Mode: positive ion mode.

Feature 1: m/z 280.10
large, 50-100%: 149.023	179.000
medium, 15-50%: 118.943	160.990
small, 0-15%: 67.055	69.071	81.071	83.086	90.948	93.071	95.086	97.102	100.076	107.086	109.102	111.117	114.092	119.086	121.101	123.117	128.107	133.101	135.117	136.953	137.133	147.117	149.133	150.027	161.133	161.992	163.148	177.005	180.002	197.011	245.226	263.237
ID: Small ions: 123.117 C9H15+, 109.102 C8H13+, 97.102 C7H13+, 95.086 C7H11+, 83.086 C6H11+, 81.071 C6H9+, 69.071 C5H9+. No formula scored well. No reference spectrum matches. Retention 33.8 min.

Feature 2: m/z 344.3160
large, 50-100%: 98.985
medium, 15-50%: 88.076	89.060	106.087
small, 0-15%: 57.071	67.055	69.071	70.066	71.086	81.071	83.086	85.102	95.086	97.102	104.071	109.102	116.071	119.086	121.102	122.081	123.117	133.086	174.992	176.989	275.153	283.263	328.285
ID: Small ions: 119.086 C9H11+, 116.071 C5H10NO2+, 109.102 C8H13+, 106.087 C4H12NO2+, 104.071 C4H10NO2+, 95.086 C7H11+, 89.060 C4H9O2+, 88.076 C4H10NO+, 81.071 C6H9+, 71.086 C5H11+, 70.066 C4H8N+, 69.071 C5H9+, 57.071 C4H9+. Possible markers: 89.060 (polyethylene glycol unit). No formula scored well. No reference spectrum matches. Retention 33.7 min.

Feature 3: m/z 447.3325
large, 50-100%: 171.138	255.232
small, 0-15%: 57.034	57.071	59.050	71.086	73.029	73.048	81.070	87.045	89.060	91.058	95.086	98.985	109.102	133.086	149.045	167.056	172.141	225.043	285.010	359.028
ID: Small ions: 89.060 C4H9O2+, 59.050 C3H7O+, 57.071 C4H9+. No formula scored well. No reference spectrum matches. Retention 33.7 min.

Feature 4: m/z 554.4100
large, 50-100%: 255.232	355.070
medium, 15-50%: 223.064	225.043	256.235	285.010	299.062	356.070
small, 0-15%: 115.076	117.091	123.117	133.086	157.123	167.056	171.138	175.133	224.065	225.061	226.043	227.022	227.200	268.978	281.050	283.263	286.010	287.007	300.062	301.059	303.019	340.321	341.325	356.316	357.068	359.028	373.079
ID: Small ions: 117.091 C6H13O2+, 115.076 C6H11O2+. No formula scored well. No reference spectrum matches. Retention 33.8 min.

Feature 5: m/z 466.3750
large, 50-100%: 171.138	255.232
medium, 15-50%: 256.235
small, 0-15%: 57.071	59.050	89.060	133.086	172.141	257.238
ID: Small ions: 89.060 C4H9O2+, 57.071 C4H9+. No formula scored well. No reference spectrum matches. Retention 33.7 min.

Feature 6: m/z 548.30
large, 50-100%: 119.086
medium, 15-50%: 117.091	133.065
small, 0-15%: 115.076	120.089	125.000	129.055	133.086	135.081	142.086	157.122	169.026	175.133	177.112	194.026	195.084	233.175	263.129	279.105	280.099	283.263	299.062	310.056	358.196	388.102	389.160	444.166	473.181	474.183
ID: Small ions: 119.086 C9H11+, 117.091 C6H13O2+, 115.076 C6H11O2+. No formula scored well. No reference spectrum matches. Retention 33.7 min.

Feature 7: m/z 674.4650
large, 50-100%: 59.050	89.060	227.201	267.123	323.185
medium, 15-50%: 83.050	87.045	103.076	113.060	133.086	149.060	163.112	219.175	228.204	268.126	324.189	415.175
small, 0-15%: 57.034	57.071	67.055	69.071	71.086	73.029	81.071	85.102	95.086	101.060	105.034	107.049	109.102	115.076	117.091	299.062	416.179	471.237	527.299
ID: Small ions: 117.091 C6H13O2+, 115.076 C6H11O2+, 113.060 C6H9O2+, 109.102 C8H13+, 107.049 C7H7O+, 103.076 C5H11O2+, 101.060 C5H9O2+, 95.086 C7H11+, 89.060 C4H9O2+, 87.045 C4H7O2+, 85.102 C6H13+, 83.050 C5H7O+, 81.071 C6H9+, 73.029 C3H5O2+, 71.086 C5H11+, 69.071 C5H9+, 67.055 C5H7+, 59.050 C3H7O+, 57.071 C4H9+, 57.034 C3H5O+. Possible markers: 89.060 (polyethylene glycol unit). No formula scored well. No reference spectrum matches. Retention 33.8 min.

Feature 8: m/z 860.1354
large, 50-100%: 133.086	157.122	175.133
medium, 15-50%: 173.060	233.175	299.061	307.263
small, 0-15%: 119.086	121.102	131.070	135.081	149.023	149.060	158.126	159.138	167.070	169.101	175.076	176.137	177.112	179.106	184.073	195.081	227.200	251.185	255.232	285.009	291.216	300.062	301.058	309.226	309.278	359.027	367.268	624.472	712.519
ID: Small ions: 121.102 C9H13+, 119.086 C9H11+. No formula scored well. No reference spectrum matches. Retention 33.8 min.

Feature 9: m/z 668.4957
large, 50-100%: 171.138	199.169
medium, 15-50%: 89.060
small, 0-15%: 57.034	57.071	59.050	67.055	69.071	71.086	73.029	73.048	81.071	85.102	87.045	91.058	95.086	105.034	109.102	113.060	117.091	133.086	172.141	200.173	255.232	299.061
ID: Small ions: 113.060 C6H9O2+, 89.060 C4H9O2+, 87.045 C4H7O2+, 59.050 C3H7O+, 57.071 C4H9+. Possible markers: 89.060 (polyethylene glycol unit). No formula scored well. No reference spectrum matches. Retention 33.8 min.

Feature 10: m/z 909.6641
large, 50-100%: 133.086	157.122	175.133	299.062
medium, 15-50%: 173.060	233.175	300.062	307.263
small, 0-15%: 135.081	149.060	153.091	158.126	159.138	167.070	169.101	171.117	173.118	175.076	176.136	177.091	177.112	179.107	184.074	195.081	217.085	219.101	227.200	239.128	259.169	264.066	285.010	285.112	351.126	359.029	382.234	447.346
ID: Small ions: 159.138 C9H19O2+. No formula scored well. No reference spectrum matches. Retention 33.7 min.

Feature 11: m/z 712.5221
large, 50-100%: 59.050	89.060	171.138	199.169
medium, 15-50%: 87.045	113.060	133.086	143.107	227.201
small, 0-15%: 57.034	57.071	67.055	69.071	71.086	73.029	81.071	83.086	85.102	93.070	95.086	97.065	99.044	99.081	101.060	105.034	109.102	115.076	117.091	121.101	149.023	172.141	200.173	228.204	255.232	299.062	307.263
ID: Small ions: 117.091 C6H13O2+, 115.076 C6H11O2+, 113.060 C6H9O2+, 109.102 C8H13+, 101.060 C5H9O2+, 99.081 C6H11O+, 95.086 C7H11+, 89.060 C4H9O2+, 87.045 C4H7O2+, 83.086 C6H11+, 81.071 C6H9+, 73.029 C3H5O2+, 71.086 C5H11+, 69.071 C5H9+, 67.055 C5H7+, 59.050 C3H7O+, 57.071 C4H9+, 57.034 C3H5O+. Possible markers: 89.060 (polyethylene glycol unit). No formula scored well. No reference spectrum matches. Retention 33.8 min.

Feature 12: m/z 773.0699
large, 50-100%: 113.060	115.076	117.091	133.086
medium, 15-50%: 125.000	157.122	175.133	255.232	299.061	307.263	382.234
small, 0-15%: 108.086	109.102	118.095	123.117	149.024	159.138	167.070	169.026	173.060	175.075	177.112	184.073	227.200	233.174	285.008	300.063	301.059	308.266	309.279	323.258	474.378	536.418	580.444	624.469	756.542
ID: Small ions: 123.117 C9H15+, 117.091 C6H13O2+, 115.076 C6H11O2+, 113.060 C6H9O2+, 109.102 C8H13+. No formula scored well. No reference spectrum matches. Retention 33.8 min.

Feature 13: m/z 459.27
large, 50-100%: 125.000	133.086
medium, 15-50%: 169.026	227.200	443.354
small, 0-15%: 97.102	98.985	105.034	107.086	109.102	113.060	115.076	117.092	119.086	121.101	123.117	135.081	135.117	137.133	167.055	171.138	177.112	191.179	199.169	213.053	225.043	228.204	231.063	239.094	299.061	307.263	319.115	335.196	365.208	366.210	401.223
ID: Small ions: 121.101 C9H13+, 119.086 C9H11+, 117.092 C6H13O2+, 113.060 C6H9O2+, 109.102 C8H13+, 107.086 C8H11+, 97.102 C7H13+. No formula scored well. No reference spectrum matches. Retention 33.7 min.

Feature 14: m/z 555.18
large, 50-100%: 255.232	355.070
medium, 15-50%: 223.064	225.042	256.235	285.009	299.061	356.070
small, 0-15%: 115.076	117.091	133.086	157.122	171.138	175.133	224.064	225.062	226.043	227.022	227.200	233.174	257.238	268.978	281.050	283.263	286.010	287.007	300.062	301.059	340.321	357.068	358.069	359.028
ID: Reads as siloxane background ion. Confidence 0.95. Retention 33.8 min.

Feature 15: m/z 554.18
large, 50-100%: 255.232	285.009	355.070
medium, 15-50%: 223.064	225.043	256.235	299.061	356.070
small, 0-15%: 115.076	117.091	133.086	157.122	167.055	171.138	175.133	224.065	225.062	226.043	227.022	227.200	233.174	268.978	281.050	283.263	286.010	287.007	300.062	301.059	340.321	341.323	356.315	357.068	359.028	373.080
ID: Reads as siloxane background ion. Confidence 0.95. Retention 33.8 min.

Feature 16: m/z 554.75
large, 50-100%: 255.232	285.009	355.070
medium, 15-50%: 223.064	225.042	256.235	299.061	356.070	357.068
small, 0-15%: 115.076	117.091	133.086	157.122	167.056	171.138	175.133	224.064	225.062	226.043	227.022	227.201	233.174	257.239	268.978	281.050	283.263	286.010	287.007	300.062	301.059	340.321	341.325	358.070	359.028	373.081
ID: Small ions: 117.091 C6H13O2+, 115.076 C6H11O2+. No formula scored well. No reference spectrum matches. Retention 33.8 min.

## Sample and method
Source: Theonella swinhoei
Mass spectrometer: Q Exactive
Preparation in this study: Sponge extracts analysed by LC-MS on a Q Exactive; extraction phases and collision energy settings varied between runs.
Project: Theonella swinhoei (white chemotype)
